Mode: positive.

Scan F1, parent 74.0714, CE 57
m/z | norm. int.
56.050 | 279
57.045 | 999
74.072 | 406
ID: C2H8N3+; most likely C2H7N3 as [M+H]+. No structure assigned. Confidence 0.99. The spectrum may be mixed. Observed at 337 s.
Peak assignments: m/z 74.072 C2H8N3+ (precursor) | m/z 57.045 C2H5N2+ (NH3 lost)

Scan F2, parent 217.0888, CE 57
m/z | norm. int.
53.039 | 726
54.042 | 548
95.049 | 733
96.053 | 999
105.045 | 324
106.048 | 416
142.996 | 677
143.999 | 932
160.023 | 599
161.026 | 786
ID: Probably not a sample metabolite as such: magnesium adduct ion, MgC4H16N3O4Na+. Confidence 0.55. Observed at 322 s.

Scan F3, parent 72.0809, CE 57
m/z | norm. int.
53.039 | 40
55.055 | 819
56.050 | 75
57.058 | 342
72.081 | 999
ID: C4H10N+; most likely C4H9N as [M+H]+. No structure assigned. Confidence 0.92. Observed at 325 s.
Peak assignments: m/z 72.081 C4H10N+ (precursor) | m/z 56.050 C3H6N+ (CH4 lost) | m/z 55.055 C4H7+ (NH3 lost)
Candidates, with the chance of each: Pyrrolidine, C1CCNC1 as [M+H]+: 0.42 | 1-amino-2-methylpropan-2-ol, CC(C)(O)CN as [M+H-H2O]+: 0.05 | other: 0.53

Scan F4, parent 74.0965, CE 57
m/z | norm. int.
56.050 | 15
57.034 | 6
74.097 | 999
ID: The ion is C4H12N+. Observed at 347 s.

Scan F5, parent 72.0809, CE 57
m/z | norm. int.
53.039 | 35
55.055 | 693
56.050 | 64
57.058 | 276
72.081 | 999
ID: C4H10N+; most likely C4H9N as [M+H]+. No structure assigned. Confidence 0.92. Observed at 317 s.
Peak assignments: m/z 72.081 C4H10N+ (precursor) | m/z 56.050 C3H6N+ (CH4 lost) | m/z 55.055 C4H7+ (NH3 lost)
Candidates, with the chance of each: Pyrrolidine, C1CCNC1 as [M+H]+: 0.42 | 1-amino-2-methylpropan-2-ol, CC(C)(O)CN as [M+H-H2O]+: 0.05 | other: 0.53

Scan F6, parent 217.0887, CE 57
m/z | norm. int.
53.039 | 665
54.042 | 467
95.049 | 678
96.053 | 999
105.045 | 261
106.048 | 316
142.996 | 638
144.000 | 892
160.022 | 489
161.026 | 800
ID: Probably not a sample metabolite as such: magnesium adduct ion, MgC4H16N3O4Na+. Confidence 0.55. Observed at 349 s.

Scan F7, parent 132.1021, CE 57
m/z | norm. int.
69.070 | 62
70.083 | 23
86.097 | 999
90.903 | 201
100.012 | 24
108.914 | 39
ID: Tentatively Leucine, CC(C)CC(N)C(=O)O or a related isomer (C6H13NO2, [M+H]+). Confidence 0.55. Observed at 339 s.
Peak assignments: m/z 86.097 C5H12N+ (CH2O2 lost) | m/z 69.070 C5H9+ (CH5NO2 lost)
Candidates for C6H13NO2 [M+H]+, with the chance of each: Leucine, CC(C)CC(N)C(=O)O: 0.55 | Isoleucine, CCC(C)C(N)C(=O)O: 0.10 | other: 0.35

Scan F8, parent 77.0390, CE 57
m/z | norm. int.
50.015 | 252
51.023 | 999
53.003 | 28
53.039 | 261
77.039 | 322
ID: Tentatively Phenol, Oc1ccccc1 (C6H6O, [M+H-H2O]+). Confidence 0.61. Observed at 344 s.
Peak assignments: m/z 77.039 C6H5+ (precursor) | m/z 51.023 C4H3+ (C2H2 lost) | m/z 50.015 C4H2+•
Candidates for C6H6O [M+H-H2O]+, with the chance of each: Phenol, Oc1ccccc1: 0.61 | other: 0.39

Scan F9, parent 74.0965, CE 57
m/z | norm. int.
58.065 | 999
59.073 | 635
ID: The ion is C4H12N+. Confidence 1.00. Observed at 328 s.
Peak assignments: m/z 58.065 C3H8N+ (CH4 lost)
Candidates, with the chance of each: Tetramethylammonium, C[N+](C)(C)C as [M]+: 0.30 | N,N-Dimethylethylamine, CCN(C)C as [M+H]+: 0.09 | other: 0.61

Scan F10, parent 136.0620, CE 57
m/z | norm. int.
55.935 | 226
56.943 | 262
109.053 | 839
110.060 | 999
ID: Tentative composition C5H6N5+. A better scan would help confirm this. Much of the strong signal is not assigned to this ion. Observed at 322 s.

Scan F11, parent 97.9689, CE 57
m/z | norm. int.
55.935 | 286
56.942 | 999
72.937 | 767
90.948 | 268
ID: Reads as inorganic or metal-containing ion. Confidence 0.80. Observed at 294 s.

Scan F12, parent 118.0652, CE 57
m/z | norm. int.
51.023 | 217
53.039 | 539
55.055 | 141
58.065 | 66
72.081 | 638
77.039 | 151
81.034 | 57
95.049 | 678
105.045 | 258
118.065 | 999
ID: The ion is C8H8N+. Observed at 323 s.

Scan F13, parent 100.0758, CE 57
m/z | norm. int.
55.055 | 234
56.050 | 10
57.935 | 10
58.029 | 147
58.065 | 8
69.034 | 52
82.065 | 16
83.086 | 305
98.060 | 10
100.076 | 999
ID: Tentative composition C5H10NO+. Confidence 0.85. The spectrum may be mixed. Observed at 295 s.
Peak assignments: m/z 100.076 C5H10NO+ (precursor) | m/z 82.065 C5H8N+ (H2O lost) | m/z 69.034 C4H5O+ (CH5N lost) | m/z 58.029 C2H4NO+ (C3H6 lost) | m/z 55.055 C4H7+ (CH3NO lost)

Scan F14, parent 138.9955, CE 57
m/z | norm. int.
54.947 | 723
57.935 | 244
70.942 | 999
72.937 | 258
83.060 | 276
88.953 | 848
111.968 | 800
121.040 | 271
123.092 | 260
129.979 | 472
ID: Reads as inorganic or metal-containing ion. Confidence 0.80. Observed at 296 s.

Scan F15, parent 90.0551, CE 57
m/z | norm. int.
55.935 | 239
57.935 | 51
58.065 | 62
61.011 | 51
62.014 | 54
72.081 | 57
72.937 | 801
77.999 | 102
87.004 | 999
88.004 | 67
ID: The ion is C3H8NO2+. Much of the strong signal is not assigned to this ion. The spectrum may be mixed. Observed at 300 s.

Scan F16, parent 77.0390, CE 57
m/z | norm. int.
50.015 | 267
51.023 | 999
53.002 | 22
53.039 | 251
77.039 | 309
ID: The ion is C6H5+. Possibly formed in the source. Confidence 0.91. Observed at 327 s.
Peak assignments: m/z 77.039 C6H5+ (precursor) | m/z 51.023 C4H3+ (C2H2 lost) | m/z 50.015 C4H2+•

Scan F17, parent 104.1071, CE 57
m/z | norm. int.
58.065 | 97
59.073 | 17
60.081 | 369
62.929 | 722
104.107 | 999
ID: C5H14NO, seen as [M]+; assigned to Choline, C[N+](C)(C)CCO. Observed at 308 s.

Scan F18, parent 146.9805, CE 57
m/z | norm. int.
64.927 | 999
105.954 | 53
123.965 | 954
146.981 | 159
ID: Reads as inorganic or metal-containing ion. Confidence 0.80. Observed at 297 s.

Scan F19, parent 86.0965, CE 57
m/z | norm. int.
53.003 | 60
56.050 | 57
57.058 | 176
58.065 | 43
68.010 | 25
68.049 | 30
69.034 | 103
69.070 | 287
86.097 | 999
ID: C5H12N+; most likely C5H11N as [M+H]+. No structure assigned. Confidence 0.80. Observed at 330 s.
Peak assignments: m/z 86.097 C5H12N+ (precursor) | m/z 69.070 C5H9+ (NH3 lost) | m/z 58.065 C3H8N+ (C2H4 lost) | m/z 56.050 C3H6N+ (C2H6 lost)
Candidates for C5H11N [M+H]+, with the chance of each: pentan-2-imine, CCCC(C)=N: 0.07 | Piperidine, C1CCNCC1: 0.07 | other: 0.86

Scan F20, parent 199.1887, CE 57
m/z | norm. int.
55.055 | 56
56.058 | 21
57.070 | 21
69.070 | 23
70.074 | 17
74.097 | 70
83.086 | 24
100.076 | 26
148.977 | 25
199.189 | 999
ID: Fragments with one fitting formula: 74.097 C4H12N+. Formula: undetermined. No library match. Observed at 298 s.

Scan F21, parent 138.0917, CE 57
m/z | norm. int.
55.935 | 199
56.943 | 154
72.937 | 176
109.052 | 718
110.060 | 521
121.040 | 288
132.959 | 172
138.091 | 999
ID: C8H12NO+; most likely C8H11NO as [M+H]+. No structure assigned. A better scan would help confirm this. Confidence 0.85. Observed at 313 s.
Peak assignments: m/z 138.091 C8H12NO+ (precursor) | m/z 110.060 C6H8NO+ (C2H4 lost) | m/z 109.052 C6H7NO+•
Candidates for C8H11NO [M+H]+, with the chance of each: 4-(ethylamino)phenol, CCNc1ccc(O)cc1: 0.19 | other: 0.81

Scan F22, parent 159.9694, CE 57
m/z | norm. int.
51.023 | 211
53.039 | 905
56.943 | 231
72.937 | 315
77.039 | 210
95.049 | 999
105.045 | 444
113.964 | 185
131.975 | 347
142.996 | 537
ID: Mass differences fit CO to 131.975, CH2O2 to 113.964. Formula: undetermined. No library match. Observed at 305 s.

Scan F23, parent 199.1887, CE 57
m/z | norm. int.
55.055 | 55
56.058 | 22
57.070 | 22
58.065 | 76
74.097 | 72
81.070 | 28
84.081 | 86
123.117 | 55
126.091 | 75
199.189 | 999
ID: Fragments with one fitting formula: 74.097 C4H12N+. Formula: undetermined. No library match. Observed at 339 s.

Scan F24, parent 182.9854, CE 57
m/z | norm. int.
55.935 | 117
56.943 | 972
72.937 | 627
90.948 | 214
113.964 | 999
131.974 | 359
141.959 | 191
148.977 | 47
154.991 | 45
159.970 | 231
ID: Reads as inorganic or metal-containing ion. Confidence 0.80. Observed at 293 s.

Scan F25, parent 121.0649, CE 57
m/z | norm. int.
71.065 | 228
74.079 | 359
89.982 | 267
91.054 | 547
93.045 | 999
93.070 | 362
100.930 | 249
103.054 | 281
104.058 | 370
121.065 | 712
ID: The ion is C8H9O+. Observed at 317 s.

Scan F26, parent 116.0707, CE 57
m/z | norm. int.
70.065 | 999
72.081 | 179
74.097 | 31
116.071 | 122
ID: C5H10NO2+; most likely C5H9NO2 as [M+H]+. No structure assigned. Class: Carboxylic acids and derivatives. Confidence 0.77. Observed at 322 s.
Peak assignments: m/z 116.071 C5H10NO2+ (precursor) | m/z 72.081 C4H10N+ (CO2 lost) | m/z 70.065 C4H8N+ (CH2O2 lost)
Candidates for C5H9NO2 [M+H]+, with the chance of each: Proline, O=C(O)C1CCCN1: 0.34 | other: 0.66

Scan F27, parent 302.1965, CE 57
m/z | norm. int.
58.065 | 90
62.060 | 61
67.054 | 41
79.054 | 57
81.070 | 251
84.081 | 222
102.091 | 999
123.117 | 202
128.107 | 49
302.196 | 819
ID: Tentatively CC1(C)CC(OC(=O)CCC(=O)O)CC(C)(C)N1CCO (C15H27NO5, [M+H]+). Confidence 0.63. Observed at 312 s.
Peak assignments: m/z 302.196 C15H28NO5+ (precursor) | m/z 128.107 C7H14NO+ (C8H14O4 lost) | m/z 123.117 C9H15+ (C6H13NO5 lost) | m/z 102.091 C5H12NO+ | m/z 84.081 C5H10N+ | m/z 81.070 C6H9+ | m/z 79.054 C6H7+ | m/z 67.054 C5H7+ | m/z 62.060 C2H8NO+ | m/z 58.065 C3H8N+
Candidates for C15H27NO5 [M+H]+, with the chance of each: CC1(C)CC(OC(=O)CCC(=O)O)CC(C)(C)N1CCO: 0.63 | CC1(C)CC(O)CC(C)(C)N1CCOC(=O)CCC(=O)O: 0.05 | CCON1C(C)(C)CC(OC(=O)CCC(=O)O)CC1(C)C: 0.04 | CC(O)N1C(C)(C)CC(OC(=O)CCC(=O)O)CC1(C)C: 0.03 | other: 0.25

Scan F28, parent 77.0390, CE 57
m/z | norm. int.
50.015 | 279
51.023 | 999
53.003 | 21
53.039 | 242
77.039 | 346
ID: The ion is C6H5+. Possibly formed in the source. Confidence 0.91. Observed at 336 s.
Peak assignments: m/z 77.039 C6H5+ (precursor) | m/z 51.023 C4H3+ (C2H2 lost) | m/z 50.015 C4H2+•

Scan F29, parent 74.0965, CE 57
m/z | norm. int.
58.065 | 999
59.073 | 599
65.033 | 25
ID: C4H12N+; most likely C4H11N as [M+H]+. No structure assigned. Confidence 0.82. Observed at 332 s.
Peak assignments: m/z 58.065 C3H8N+ (CH4 lost)
Candidates, with the chance of each: N,N-Dimethylethylamine, CCN(C)C as [M+H]+: 0.37 | Diethylamine, CCNCC as [M+H]+: 0.15 | Tetramethylammonium, C[N+](C)(C)C as [M]+: 0.15 | other: 0.33

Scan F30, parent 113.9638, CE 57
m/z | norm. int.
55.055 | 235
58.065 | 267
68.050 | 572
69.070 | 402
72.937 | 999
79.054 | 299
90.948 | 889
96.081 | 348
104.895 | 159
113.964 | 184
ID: Probably not a sample metabolite as such: iron adduct ion, FeC2H4NO+. Confidence 0.97. Observed at 310 s.

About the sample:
Species named by the depositors: Eggerthella lenta
MS platform: Thermo Q Exactive HF hybrid Orbitrap
Sample: time point: TP3; arg group: HR; sample: HR_2243_TP3i_1; strain: 2243; chromatography: HILIC; ACQUITY UPLC BEH Amide (150 x 2.1mm,1.7um); time: 44
Project: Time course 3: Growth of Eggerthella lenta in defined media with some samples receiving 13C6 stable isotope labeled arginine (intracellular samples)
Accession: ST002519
